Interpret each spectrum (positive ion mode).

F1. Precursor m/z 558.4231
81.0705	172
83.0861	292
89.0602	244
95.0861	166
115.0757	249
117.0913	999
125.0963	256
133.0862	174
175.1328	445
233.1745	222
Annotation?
Fragments: 175.1328 C9H19O3+, 117.0913 C6H13O2+, 83.0861 C6H11+. Likely PPG (9), CC(O)COC(C)COC(C)COC(C)COC(C)COC(C)COC(C)COC(C)COC(C)CO (C27H56O10, [M+NH4]+). Eluted at 4.3 min.
Candidates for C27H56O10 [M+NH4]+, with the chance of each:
  PPG (9), CC(O)COC(C)COC(C)COC(C)COC(C)COC(C)COC(C)COC(C)COC(C)CO (0.78)
  other (0.22)

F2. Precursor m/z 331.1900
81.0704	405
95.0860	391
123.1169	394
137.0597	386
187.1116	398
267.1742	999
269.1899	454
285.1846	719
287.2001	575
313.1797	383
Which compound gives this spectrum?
Mass differences fit H2O to 313.1797, CO2 to 287.2001, CH2O2 to 285.1846, CH2O2 + H2O to 267.1742. By mass alone: 123.1169 C9H15+, 95.0860 C7H11+, 81.0704 C6H9+. Eluted at 4.2 min.

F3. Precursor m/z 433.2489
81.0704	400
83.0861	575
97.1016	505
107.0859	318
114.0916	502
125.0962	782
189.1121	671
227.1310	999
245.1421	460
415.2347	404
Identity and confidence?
By mass alone: 114.0916 C6H12NO+, 107.0859 C8H11+, 97.1016 C7H13+, 83.0861 C6H11+, 81.0704 C6H9+. Eluted at 4.1 min.

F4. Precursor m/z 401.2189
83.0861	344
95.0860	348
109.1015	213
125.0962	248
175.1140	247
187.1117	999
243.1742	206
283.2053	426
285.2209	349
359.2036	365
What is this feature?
By mass alone: 109.1015 C8H13+, 95.0860 C7H11+, 83.0861 C6H11+. Eluted at 3.9 min.

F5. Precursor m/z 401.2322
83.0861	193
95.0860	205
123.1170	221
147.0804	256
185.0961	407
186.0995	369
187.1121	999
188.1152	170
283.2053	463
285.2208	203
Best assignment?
Main product ions: 283.2053 C20H27O+, 187.1121 C13H15O+, 185.0961 C13H13O+, 147.0804 C10H11O+. Best ion formula, uncertain: C24H33O5+. Eluted at 4.3 min.
Candidates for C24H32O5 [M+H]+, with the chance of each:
  Abiesadine q, CC(C)c1ccc2c(c1)C(=O)CC1C(C)(COC(=O)CCC(=O)O)CCCC21C (0.15)
  CCC12CCC3c4ccc(OC)cc4CCC3C1CCC2OC(=O)CCC(=O)O (0.03)
  other (0.82)

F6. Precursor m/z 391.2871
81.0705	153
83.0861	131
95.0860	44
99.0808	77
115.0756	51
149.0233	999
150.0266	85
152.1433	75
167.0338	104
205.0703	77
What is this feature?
By mass alone: 152.1433 C10H18N+, 99.0808 C6H11O+, 83.0861 C6H11+, 81.0705 C6H9+. Tentative formulas, best first: C21H43O4S+ 0.21. Eluted at 4.1 min.

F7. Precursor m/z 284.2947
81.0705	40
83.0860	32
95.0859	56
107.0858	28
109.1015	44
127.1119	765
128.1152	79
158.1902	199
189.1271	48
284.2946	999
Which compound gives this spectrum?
Best ion formula, uncertain: C18H38NO+. This scan alone may not settle the call. Eluted at 4.2 min.

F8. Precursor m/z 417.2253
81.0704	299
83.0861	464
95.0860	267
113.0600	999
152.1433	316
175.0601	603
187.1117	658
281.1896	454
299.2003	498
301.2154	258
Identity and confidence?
By mass alone: 152.1433 C10H18N+, 113.0600 C6H9O2+, 95.0860 C7H11+, 83.0861 C6H11+, 81.0704 C6H9+. Tentative formulas, best first: C24H33O6+ 0.24. Eluted at 4.4 min.

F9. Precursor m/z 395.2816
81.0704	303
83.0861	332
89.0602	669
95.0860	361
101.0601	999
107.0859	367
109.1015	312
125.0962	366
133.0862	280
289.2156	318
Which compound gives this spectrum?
By mass alone: 109.1015 C8H13+, 107.0859 C8H11+, 101.0601 C5H9O2+, 95.0860 C7H11+, 89.0602 C4H9O2+, 83.0861 C6H11+, 81.0704 C6H9+. Commonly read as 89.0602 (polyethylene glycol unit), though other structures fit. Eluted at 4.4 min.

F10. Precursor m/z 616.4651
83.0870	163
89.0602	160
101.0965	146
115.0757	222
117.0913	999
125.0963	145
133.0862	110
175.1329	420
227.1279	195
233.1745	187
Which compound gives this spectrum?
[M+NH4]+ of C30H62O11; best candidate, uncertain: PPG (10), CC(O)COC(C)COC(C)COC(C)COC(C)COC(C)COC(C)COC(C)COC(C)COC(C)CO. Eluted at 4.6 min.
Candidates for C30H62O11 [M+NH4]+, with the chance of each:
  PPG (10), CC(O)COC(C)COC(C)COC(C)COC(C)COC(C)COC(C)COC(C)COC(C)COC(C)CO (0.67)
  CC(O)COC(C)COC(C)COC(C)COC(C)COCC(C)OCC(C)OCC(C)OCC(C)OCC(C)O (0.07)
  other (0.26)

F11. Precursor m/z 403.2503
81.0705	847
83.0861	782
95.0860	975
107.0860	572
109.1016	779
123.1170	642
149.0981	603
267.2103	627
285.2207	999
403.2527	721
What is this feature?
By mass alone: 123.1170 C9H15+, 109.1016 C8H13+, 107.0860 C8H11+, 95.0860 C7H11+, 83.0861 C6H11+, 81.0705 C6H9+. Tentative formulas, best first: C21H39O5S+ 0.10. Eluted at 4.4 min.

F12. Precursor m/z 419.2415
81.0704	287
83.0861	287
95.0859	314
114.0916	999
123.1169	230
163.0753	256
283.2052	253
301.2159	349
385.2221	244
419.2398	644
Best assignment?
By mass alone: 123.1169 C9H15+, 95.0859 C7H11+, 83.0861 C6H11+, 81.0704 C6H9+. Eluted at 4.2 min.

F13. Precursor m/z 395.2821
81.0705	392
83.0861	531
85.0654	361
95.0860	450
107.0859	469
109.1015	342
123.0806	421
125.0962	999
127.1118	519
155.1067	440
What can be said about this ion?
By mass alone: 109.1015 C8H13+, 107.0859 C8H11+, 95.0860 C7H11+, 85.0654 C5H9O+, 83.0861 C6H11+, 81.0705 C6H9+. Tentative formulas, best first: C20H43O5S+ 0.22. Eluted at 4.1 min.

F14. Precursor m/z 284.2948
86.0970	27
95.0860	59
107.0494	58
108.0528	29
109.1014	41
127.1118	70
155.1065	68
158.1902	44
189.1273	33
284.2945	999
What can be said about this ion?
Best ion formula, uncertain: C18H38NO+. Eluted at 4.1 min.

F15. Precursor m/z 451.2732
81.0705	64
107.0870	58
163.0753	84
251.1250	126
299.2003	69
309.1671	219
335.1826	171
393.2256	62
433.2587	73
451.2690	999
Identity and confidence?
By mass alone: 81.0705 C6H9+. Eluted at 3.7 min.

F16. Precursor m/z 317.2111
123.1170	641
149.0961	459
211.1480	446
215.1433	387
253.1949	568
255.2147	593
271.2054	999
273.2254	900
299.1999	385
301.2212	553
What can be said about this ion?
Mass differences fit H2O to 299.1999, CH2O2 to 271.2054, CH2O2 + H2O to 253.1949. By mass alone: 123.1170 C9H15+. Eluted at 3.9 min.

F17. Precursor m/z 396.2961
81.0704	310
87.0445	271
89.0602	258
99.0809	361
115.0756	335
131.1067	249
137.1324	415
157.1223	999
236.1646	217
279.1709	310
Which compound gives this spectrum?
Ion C19H42NO7+, likely [M+NH4]+ of C19H38O7; structure open. This scan alone may not settle the call. Eluted at 3.8 min.

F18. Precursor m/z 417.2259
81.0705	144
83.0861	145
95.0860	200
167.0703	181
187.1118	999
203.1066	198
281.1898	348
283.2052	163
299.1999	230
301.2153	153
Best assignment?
Best ion formula, uncertain: C24H33O6+. This scan alone may not settle the call. Eluted at 4.2 min.

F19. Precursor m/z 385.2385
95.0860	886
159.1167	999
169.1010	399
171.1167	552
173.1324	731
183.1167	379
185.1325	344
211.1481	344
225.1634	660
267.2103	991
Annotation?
[M+H-H2O]+ of C24H34O5; a weak lead is Abiesadine f, CC(C)c1ccc2c(c1)C(O)CC1C(C)(COC(=O)CCC(=O)O)CCCC21C or something close to it. Eluted at 4.5 min.
Candidates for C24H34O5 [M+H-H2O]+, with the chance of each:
  Abiesadine f, CC(C)c1ccc2c(c1)C(O)CC1C(C)(COC(=O)CCC(=O)O)CCCC21C (0.14)
  other (0.86)

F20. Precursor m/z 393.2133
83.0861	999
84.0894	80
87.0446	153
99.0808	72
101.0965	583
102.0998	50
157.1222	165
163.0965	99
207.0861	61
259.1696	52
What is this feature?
By mass alone: 101.0965 C6H13O+, 99.0808 C6H11O+, 87.0446 C4H7O2+, 83.0861 C6H11+. Tentative formulas, best first: C18H33O9+ 0.25. Eluted at 4.2 min.

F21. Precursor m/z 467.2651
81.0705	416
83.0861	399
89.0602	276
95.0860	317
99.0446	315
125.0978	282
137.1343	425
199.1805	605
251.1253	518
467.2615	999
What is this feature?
By mass alone: 99.0446 C5H7O2+, 95.0860 C7H11+, 89.0602 C4H9O2+, 83.0861 C6H11+, 81.0705 C6H9+. Commonly read as 89.0602 (polyethylene glycol unit), though other structures fit. Eluted at 3.8 min.

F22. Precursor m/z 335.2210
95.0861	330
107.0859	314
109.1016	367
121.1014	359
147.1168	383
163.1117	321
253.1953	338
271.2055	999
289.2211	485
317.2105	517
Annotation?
Mass differences fit H2O to 317.2105, CH2O2 + H2O to 271.2055. By mass alone: 147.1168 C11H15+, 121.1014 C9H13+, 109.1016 C8H13+, 107.0859 C8H11+, 95.0861 C7H11+. Eluted at 4.6 min.

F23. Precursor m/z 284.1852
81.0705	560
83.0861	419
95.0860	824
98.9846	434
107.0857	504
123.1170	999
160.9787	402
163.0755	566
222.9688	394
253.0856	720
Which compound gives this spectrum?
Assigned ions: 123.1170 C9H15+, 107.0857 C8H11+, 95.0860 C7H11+, 83.0861 C6H11+, 81.0705 C6H9+. Ion C15H26NO4+, likely [M+NH4]+ of C15H22O4; structure open. Eluted at 3.8 min.

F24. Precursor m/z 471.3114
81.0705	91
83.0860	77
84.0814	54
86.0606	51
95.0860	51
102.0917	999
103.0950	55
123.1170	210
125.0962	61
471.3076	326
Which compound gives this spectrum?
By mass alone: 123.1170 C9H15+, 102.0917 C5H12NO+, 95.0860 C7H11+, 86.0606 C4H8NO+, 84.0814 C5H10N+, 83.0860 C6H11+, 81.0705 C6H9+. Eluted at 3.9 min.

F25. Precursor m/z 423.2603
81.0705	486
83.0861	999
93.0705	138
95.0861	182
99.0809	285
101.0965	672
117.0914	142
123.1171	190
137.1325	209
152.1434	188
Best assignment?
By mass alone: 152.1434 C10H18N+, 137.1325 C10H17+, 123.1171 C9H15+, 101.0965 C6H13O+, 99.0809 C6H11O+, 95.0861 C7H11+, 83.0861 C6H11+, 81.0705 C6H9+. Tentative formulas, best first: C21H35N4O5+ 0.19. Eluted at 4.0 min.

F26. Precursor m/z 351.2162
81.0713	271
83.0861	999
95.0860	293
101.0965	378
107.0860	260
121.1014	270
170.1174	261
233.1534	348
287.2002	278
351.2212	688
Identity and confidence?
Mass differences fit CH2O2 + H2O to 287.2002. By mass alone: 121.1014 C9H13+, 107.0860 C8H11+, 101.0965 C6H13O+, 95.0860 C7H11+, 83.0861 C6H11+. Eluted at 3.9 min.

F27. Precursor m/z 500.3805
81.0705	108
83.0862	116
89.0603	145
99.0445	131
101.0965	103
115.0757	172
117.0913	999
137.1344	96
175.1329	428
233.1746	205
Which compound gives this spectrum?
[M+NH4]+ of C24H50O9; a weak lead is PPG (8), CC(O)COC(C)COC(C)COC(C)COC(C)COC(C)COC(C)COC(C)CO or something close to it. This scan alone may not settle the call. Eluted at 4.0 min.
Candidates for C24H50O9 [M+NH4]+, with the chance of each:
  PPG (8), CC(O)COC(C)COC(C)COC(C)COC(C)COC(C)COC(C)COC(C)CO (0.37)
  CC(O)COC(C)COC(C)COC(C)COCC(C)OCC(C)OCC(C)OCC(C)O (0.09)
  OCCCOCCCOCCCOCCCOCCCOCCCOCCCOCCCO (0.06)
  other (0.48)

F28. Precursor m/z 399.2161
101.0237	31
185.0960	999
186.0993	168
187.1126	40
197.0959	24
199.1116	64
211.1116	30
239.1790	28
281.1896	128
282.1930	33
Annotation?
Ion C24H31O5+, likely [M+H]+ of C24H30O5; structure open. Eluted at 4.3 min.
Candidates, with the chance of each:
  C=C(C)c1ccc2c(c1)C(=O)CC1C(C)(COC(=O)CCC(=O)O)CCCC21C as [M+H]+ (in silico) (0.11)
  Abiesadine r, CC(C)(O)c1ccc2c(c1)C(=O)CC1C(C)(COC(=O)CCC(=O)O)CCCC21C as [M+H-H2O]+ (0.10)
  CC(=O)c1ccc2c(c1)C=CC1C(C)(CCOC(=O)CCC(=O)O)CCCC21C as [M+H]+ (in silico) (0.03)
  other (0.76)

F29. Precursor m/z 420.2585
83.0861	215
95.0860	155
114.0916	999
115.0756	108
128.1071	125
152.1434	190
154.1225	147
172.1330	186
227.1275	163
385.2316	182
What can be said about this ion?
Best ion formula, uncertain: C20H38NO8+. This scan alone may not settle the call. Eluted at 4.1 min.

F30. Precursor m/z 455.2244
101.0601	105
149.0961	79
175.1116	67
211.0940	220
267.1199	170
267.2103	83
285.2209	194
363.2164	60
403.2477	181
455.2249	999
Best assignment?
Best ion formula, uncertain: C21H36NaO9+. Eluted at 4.0 min.

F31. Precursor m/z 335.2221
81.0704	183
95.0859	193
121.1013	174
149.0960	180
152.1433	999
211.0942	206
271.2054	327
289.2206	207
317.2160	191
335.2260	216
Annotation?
Mass differences fit CH2O2 + H2O to 271.2054. Ion formula C20H31O4+; adduct and structure open. Eluted at 4.1 min.

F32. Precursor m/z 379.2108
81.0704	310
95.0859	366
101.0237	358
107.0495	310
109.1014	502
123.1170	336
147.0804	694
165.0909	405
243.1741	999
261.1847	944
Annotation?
Fragment formulas: 261.1847 C17H25O2+, 243.1741 C17H23O+, 147.0804 C10H11O+, 109.1014 C8H13+. Ion C21H31O6+, likely [M+H]+ of C21H30O6; structure open. Eluted at 3.8 min.

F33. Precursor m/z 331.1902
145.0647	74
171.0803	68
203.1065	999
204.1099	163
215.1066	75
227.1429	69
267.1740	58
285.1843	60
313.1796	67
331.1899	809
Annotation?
Peaks explained: 215.1066 C14H15O2+, 203.1065 C13H15O2+, 145.0647 C10H9O+. [M+H]+ of C20H26O4; best candidate, uncertain: 15-Hydroxy-7-oxodehydroabietic acid, CC(C)(O)c1ccc2c(c1)C(=O)CC1C(C)(C(=O)O)CCCC21C. Eluted at 4.0 min.
Candidates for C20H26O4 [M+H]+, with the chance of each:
  15-Hydroxy-7-oxodehydroabietic acid, CC(C)(O)c1ccc2c(c1)C(=O)CC1C(C)(C(=O)O)CCCC21C (0.61)
  other (0.39)

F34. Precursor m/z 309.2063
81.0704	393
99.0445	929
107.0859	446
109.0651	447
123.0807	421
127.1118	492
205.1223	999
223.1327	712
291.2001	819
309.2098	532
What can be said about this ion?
By mass alone: 123.0807 C8H11O+, 109.0651 C7H9O+, 107.0859 C8H11+, 99.0445 C5H7O2+, 81.0704 C6H9+. Eluted at 3.7 min.

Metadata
Source given for the study: environmental samples
Instrument: Q Exactive
Preparation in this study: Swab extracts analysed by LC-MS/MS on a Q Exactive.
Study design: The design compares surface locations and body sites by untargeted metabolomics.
This injection: material: car surface swab; area: back
Project: MS Human habitat Group 3
Keywords: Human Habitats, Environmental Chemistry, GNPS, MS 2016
